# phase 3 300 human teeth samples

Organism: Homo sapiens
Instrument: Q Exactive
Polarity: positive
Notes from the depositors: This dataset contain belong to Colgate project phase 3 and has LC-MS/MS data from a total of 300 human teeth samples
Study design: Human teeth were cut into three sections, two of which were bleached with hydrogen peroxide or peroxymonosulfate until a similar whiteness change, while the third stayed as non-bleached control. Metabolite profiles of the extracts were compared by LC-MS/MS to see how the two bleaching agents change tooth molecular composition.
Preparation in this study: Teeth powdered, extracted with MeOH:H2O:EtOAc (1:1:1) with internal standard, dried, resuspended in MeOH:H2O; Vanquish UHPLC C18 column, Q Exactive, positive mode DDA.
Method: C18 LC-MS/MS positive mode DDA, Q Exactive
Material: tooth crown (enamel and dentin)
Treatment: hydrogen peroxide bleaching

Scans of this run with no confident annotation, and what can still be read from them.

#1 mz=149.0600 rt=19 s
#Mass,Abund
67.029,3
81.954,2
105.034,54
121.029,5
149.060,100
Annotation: Ion C9H9O2+, likely [M+H]+ of C9H8O2; structure open. Estimated probability 0.89.
Ranked candidates for C9H8O2 [M+H]+: Vinyl benzoate, C=COC(=O)c1ccccc1 (0.25); 2,3-dihydrocyclohepta[b][1,4]dioxine, C1=CC=CC2=C(C=1)OCCO2 (0.05); other (0.70)
Peak formulas, by exact mass: 105.034 C7H5O+ (loss of C2H4O); 121.029 C7H5O2+ (loss of C2H4); 149.060 precursor

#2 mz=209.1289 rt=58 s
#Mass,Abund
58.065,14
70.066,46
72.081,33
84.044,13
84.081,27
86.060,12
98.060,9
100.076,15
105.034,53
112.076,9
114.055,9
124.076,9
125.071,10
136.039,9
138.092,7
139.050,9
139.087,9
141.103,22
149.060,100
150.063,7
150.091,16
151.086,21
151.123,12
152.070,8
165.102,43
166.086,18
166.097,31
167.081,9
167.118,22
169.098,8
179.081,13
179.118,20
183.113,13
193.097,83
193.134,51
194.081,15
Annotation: Tentative composition C11H17N2O2+. This scan alone may not settle the call. Estimated probability 0.89.
Peak formulas, by exact mass: 58.065 C3H8N+; 70.066 C4H8N+; 72.081 C4H10N+; 84.044 C4H6NO+; 84.081 C5H10N+; 86.060 C4H8NO+; 98.060 C5H8NO+; 100.076 C5H10NO+; 105.034 C7H5O+; 112.076 C6H10NO+ (loss of C5H7NO); 114.055 C5H8NO2+ (loss of C6H9N); 124.076 C7H10NO+ (loss of C4H7NO); 125.071 C6H9N2O+ (loss of C5H8O); 136.039 C7H6NO2+ (loss of C4H11N); 138.092 C8H12NO+ (loss of C3H5NO); 139.050 C6H7N2O2+ (loss of C5H10); 139.087 C7H11N2O+ (loss of C4H6O); 141.103 C7H13N2O+ (loss of C4H4O); 149.060 C9H9O2+ (loss of C2H8N2); 150.091 C9H12NO+ (loss of C2H5NO); 151.086 C8H11N2O+ (loss of C3H6O); 151.123 C9H15N2+ (loss of C2H2O2); 152.070 C8H10NO2+ (loss of C3H7N); 165.102 C9H13N2O+ (loss of C2H4O); 167.081 C8H11N2O2+ (loss of C3H6); 167.118 C9H15N2O+ (loss of C2H2O); 169.098 C8H13N2O2+ (loss of C3H4); 179.081 C9H11N2O2+ (loss of C2H6); 179.118 C10H15N2O+ (loss of CH2O); 183.113 C9H15N2O2+ (loss of C2H2); 193.097 C10H13N2O2+ (loss of CH4)

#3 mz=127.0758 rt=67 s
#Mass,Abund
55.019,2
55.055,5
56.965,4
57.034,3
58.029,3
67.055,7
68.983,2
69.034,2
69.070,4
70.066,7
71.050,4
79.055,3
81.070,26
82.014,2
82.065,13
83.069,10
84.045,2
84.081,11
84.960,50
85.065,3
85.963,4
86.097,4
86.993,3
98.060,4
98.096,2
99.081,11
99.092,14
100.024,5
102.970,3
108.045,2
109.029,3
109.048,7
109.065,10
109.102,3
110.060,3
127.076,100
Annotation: Mass differences fit H2O to 109.065, CO to 99.081, CH2O2 to 81.070, C2H4O2 to 67.055. Fragments with one fitting formula: 109.065 C7H9O+, 99.081 C6H11O+, 98.060 C5H8NO+, 85.065 C5H9O+, 82.065 C5H8N+, 81.070 C6H9+, 79.055 C6H7+, 71.050 C4H7O+, 70.066 C4H8N+, 69.070 C5H9+, 67.055 C5H7+, 58.029 C2H4NO+, 57.034 C3H5O+, 55.055 C4H7+.

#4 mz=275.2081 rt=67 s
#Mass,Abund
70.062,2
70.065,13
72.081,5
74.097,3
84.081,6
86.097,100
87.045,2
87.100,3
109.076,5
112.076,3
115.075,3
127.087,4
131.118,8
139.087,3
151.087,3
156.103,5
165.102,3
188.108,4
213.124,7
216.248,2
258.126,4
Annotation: Tentative composition C12H27N4O3+. Likely class: Carboxylic acids and derivatives. Estimated probability 0.69.
Peak formulas, by exact mass: 70.065 C4H8N+; 72.081 C4H10N+; 84.081 C5H10N+; 86.097 C5H12N+; 109.076 C6H9N2+; 131.118 C6H15N2O+; 156.103 C8H14NO2+

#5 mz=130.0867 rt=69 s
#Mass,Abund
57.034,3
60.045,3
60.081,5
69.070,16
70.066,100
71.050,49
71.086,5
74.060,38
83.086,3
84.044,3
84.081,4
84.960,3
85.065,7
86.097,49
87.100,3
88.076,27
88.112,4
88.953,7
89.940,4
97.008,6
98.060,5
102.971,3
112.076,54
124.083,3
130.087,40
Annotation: Ion C6H12NO2+, likely [M+H]+ of C6H11NO2; structure open. Estimated probability 0.77.
Peak formulas, by exact mass: 60.081 C3H10N+ (loss of C3H2O2); 69.070 C5H9+ (loss of CH3NO2); 70.066 C4H8N+ (loss of C2H4O2); 71.050 C4H7O+ (loss of C2H5NO); 71.086 C5H11+ (loss of CHNO2); 74.060 C3H8NO+ (loss of C3H4O); 84.081 C5H10N+ (loss of CH2O2); 85.065 C5H9O+ (loss of CH3NO); 86.097 C5H12N+ (loss of CO2); 88.076 C4H10NO+ (loss of C2H2O); 98.060 C5H8NO+ (loss of CH4O); 112.076 C6H10NO+ (loss of H2O); 130.087 precursor

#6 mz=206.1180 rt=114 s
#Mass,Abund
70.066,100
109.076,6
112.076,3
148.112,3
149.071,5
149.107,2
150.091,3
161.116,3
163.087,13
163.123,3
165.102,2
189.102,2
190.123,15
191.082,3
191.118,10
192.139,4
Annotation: Tentative composition C12H16NO2+. Estimated probability 0.55.
Ranked candidates for C12H15NO2 [M+H]+: (3-methylphenyl) pyrrolidine-2-carboxylate, Cc1cccc(OC(=O)C2CCCN2)c1 (0.27); (4-methylphenyl) pyrrolidine-2-carboxylate, Cc1ccc(OC(=O)C2CCCN2)cc1 (0.05); other (0.68)
Peak formulas, by exact mass: 70.066 C4H8N+

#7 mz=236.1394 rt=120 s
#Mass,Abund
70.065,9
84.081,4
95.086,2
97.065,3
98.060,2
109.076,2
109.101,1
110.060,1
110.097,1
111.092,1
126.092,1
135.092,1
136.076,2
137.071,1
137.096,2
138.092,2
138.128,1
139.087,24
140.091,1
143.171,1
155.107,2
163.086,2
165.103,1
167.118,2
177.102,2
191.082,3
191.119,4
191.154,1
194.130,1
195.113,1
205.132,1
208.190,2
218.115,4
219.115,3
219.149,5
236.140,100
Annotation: Ion C12H18N3O2+, likely [M+H]+ of C12H17N3O2; structure open. Estimated probability 0.80.
Peak formulas, by exact mass: 70.065 C4H8N+; 84.081 C5H10N+; 95.086 C7H11+; 97.065 C6H9O+; 98.060 C5H8NO+; 109.076 C6H9N2+; 109.101 C8H13+; 110.060 C6H8NO+; 110.097 C7H12N+; 111.092 C6H11N2+; 126.092 C7H12NO+; 135.092 C8H11N2+; 136.076 C8H10NO+; 137.071 C7H9N2O+ (loss of C5H9NO); 137.096 C9H13O+ (loss of C3H5N3O); 138.092 C8H12NO+ (loss of C4H6N2O); 138.128 C9H16N+ (loss of C3H2N2O2); 139.087 C7H11N2O+ (loss of C5H7NO); 155.107 C9H15O2+ (loss of C3H3N3); 163.086 C9H11N2O+ (loss of C3H7NO); 165.103 C9H13N2O+ (loss of C3H5NO); 167.118 C9H15N2O+ (loss of C3H3NO); 177.102 C10H13N2O+ (loss of C2H5NO); 191.082 C10H11N2O2+ (loss of C2H7N); 191.119 C11H15N2O+ (loss of CH3NO); 194.130 C10H16N3O+ (loss of C2H2O); 195.113 C10H15N2O2+ (loss of C2H3N); 236.140 precursor

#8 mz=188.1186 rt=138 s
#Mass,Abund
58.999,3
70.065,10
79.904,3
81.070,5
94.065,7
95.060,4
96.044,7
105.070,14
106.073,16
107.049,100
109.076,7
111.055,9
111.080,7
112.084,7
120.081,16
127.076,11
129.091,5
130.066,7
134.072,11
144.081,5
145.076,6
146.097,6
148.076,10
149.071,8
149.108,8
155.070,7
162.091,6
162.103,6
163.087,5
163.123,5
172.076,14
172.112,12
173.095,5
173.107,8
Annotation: Fragments with one fitting formula: 173.107 C11H13N2+, 162.103 C9H12N3+, 146.097 C10H12N+, 145.076 C9H9N2+, 134.072 C7H8N3+, 130.066 C9H8N+, 120.081 C8H10N+, 111.080 C7H11O+, 109.076 C6H9N2+, 105.070 C8H9+, 94.065 C6H8N+, 81.070 C6H9+, 70.065 C4H8N+. Commonly read as 120.081 (phenylalanine immonium), though other structures fit.

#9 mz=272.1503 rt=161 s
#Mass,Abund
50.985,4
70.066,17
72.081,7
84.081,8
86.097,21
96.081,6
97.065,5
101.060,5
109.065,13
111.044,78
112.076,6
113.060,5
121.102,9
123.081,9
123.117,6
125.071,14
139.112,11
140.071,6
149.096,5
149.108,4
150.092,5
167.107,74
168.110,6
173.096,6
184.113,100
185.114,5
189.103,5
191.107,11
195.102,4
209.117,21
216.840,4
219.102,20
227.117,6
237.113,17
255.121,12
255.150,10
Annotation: Ion formula C13H22NO5+; adduct and structure open. Estimated probability 1.00.
Peak formulas, by exact mass: 97.065 C6H9O+; 101.060 C5H9O2+; 109.065 C7H9O+; 111.044 C6H7O2+; 113.060 C6H9O2+; 121.102 C9H13+; 123.081 C8H11O+; 123.117 C9H15+; 139.112 C9H15O+; 149.096 C10H13O+; 150.092 C9H12NO+; 167.107 C10H15O2+; 173.096 C12H13O+ (loss of CH9NO4); 191.107 C12H15O2+ (loss of CH7NO3); 195.102 C11H15O3+ (loss of C2H7NO2); 209.117 C12H17O3+ (loss of CH5NO2); 219.102 C13H15O3+ (loss of 2 H2O + NH3); 237.113 C13H17O4+ (loss of H2O + NH3)

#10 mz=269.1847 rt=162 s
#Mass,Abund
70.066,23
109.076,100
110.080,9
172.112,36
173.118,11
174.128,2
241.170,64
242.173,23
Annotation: Ion formula C17H22N3+; adduct and structure open. What was isolated is the M+1 isotope of that ion. Estimated probability 0.95.

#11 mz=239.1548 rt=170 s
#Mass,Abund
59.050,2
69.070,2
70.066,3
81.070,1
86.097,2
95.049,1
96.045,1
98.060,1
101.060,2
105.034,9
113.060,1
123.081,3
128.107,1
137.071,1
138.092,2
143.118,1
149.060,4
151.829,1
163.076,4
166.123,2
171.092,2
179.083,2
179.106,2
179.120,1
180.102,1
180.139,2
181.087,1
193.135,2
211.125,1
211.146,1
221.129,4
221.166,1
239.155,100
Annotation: Mass differences fit C5H8 to 171.092. Fragments with one fitting formula: 171.092 C11H11N2+, 86.097 C5H12N+, 81.070 C6H9+, 69.070 C5H9+. Commonly read as 86.097 (leucine or isoleucine immonium), though other structures fit.

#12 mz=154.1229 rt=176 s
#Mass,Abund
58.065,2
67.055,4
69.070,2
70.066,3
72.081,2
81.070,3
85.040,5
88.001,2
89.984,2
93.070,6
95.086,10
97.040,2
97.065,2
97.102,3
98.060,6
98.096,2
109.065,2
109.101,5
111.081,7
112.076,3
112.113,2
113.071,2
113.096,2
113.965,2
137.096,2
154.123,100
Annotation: Ion C9H16NO+, likely [M+H]+ of C9H15NO; structure open. Estimated probability 0.83.
Peak formulas, by exact mass: 58.065 C3H8N+ (loss of C6H8O); 67.055 C5H7+ (loss of C4H9NO); 69.070 C5H9+ (loss of C4H7NO); 70.066 C4H8N+ (loss of C5H8O); 72.081 C4H10N+ (loss of C5H6O); 81.070 C6H9+ (loss of C3H7NO); 93.070 C7H9+ (loss of C2H7NO); 95.086 C7H11+ (loss of C2H5NO); 97.065 C6H9O+ (loss of C3H7N); 97.102 C7H13+ (loss of C2H3NO); 98.060 C5H8NO+ (loss of C4H8); 98.096 C6H12N+ (loss of C3H4O); 109.065 C7H9O+ (loss of C2H7N); 109.101 C8H13+ (loss of CH3NO); 111.081 C7H11O+ (loss of C2H5N); 112.076 C6H10NO+ (loss of C3H6); 112.113 C7H14N+ (loss of C2H2O); 113.096 C7H13O+ (loss of C2H3N); 137.096 C9H13O+ (loss of NH3); 154.123 precursor

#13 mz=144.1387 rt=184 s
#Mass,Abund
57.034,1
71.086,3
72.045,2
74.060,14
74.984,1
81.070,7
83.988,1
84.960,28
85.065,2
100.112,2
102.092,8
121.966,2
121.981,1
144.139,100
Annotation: Ion C8H18NO+, likely [M+H]+ of C8H17NO; structure open.

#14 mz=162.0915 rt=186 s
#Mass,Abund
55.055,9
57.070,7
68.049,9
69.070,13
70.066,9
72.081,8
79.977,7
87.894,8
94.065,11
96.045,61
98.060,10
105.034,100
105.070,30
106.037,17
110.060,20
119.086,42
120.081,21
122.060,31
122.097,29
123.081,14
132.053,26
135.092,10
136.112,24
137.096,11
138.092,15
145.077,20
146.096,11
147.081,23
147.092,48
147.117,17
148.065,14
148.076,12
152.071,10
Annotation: Ion C10H12NO+, likely [M+H]+ of C10H11NO; structure open. Estimated probability 0.75.
Peak formulas, by exact mass: 55.055 C4H7+; 57.070 C4H9+; 68.049 C4H6N+ (loss of C6H6O); 69.070 C5H9+ (loss of C5H3NO); 70.066 C4H8N+ (loss of C6H4O); 94.065 C6H8N+ (loss of C4H4O); 96.045 C5H6NO+ (loss of C5H6); 98.060 C5H8NO+ (loss of C5H4); 105.034 C7H5O+ (loss of C3H7N); 105.070 C8H9+ (loss of C2H3NO); 110.060 C6H8NO+ (loss of C4H4); 119.086 C9H11+ (loss of HNCO); 120.081 C8H10N+ (loss of C2H2O); 122.060 C7H8NO+ (loss of C3H4); 123.081 C8H11O+ (loss of C2HN); 148.076 C9H10NO+ (loss of CH2)

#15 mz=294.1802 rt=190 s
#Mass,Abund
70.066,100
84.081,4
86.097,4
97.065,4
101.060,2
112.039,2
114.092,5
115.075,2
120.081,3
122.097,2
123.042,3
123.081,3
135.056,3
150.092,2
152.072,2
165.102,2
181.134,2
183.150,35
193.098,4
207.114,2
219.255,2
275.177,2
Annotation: Fragments with one fitting formula: 114.092 C6H12NO+, 70.066 C4H8N+. Commonly read as 70.066 (proline immonium), though other structures fit.

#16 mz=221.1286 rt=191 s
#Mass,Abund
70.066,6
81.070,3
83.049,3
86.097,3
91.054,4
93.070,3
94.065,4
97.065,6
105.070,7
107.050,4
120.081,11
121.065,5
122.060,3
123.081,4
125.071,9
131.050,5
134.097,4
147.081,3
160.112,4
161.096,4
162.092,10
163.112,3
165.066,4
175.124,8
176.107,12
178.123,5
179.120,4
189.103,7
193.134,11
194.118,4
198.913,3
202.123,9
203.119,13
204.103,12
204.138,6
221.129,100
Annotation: Tentative composition C12H17N2O2+. Estimated probability 0.81.
Peak formulas, by exact mass: 70.066 C4H8N+; 81.070 C6H9+; 83.049 C5H7O+; 86.097 C5H12N+; 91.054 C7H7+; 93.070 C7H9+; 94.065 C6H8N+; 97.065 C6H9O+; 105.070 C8H9+; 107.050 C7H7O+; 120.081 C8H10N+; 121.065 C8H9O+; 122.060 C7H8NO+ (loss of C5H9NO); 123.081 C8H11O+ (loss of C4H6N2O); 125.071 C6H9N2O+ (loss of C6H8O); 131.050 C9H7O+ (loss of C3H10N2O); 134.097 C9H12N+ (loss of C3H5NO2); 147.081 C10H11O+ (loss of C2H6N2O); 160.112 C11H14N+ (loss of CH3NO2); 161.096 C11H13O+ (loss of CH4N2O); 162.092 C10H12NO+ (loss of C2H5NO); 163.112 C11H15O+ (loss of CH2N2O); 165.066 C8H9N2O2+ (loss of C4H8); 175.124 C11H15N2+ (loss of CH2O2); 176.107 C11H14NO+ (loss of CH3NO); 178.123 C11H16NO+ (loss of HNCO); 189.103 C11H13N2O+ (loss of CH4O); 193.134 C11H17N2O+ (loss of CO); 194.118 C11H16NO2+ (loss of HCN); 204.103 C12H14NO2+ (loss of NH3); 221.129 precursor
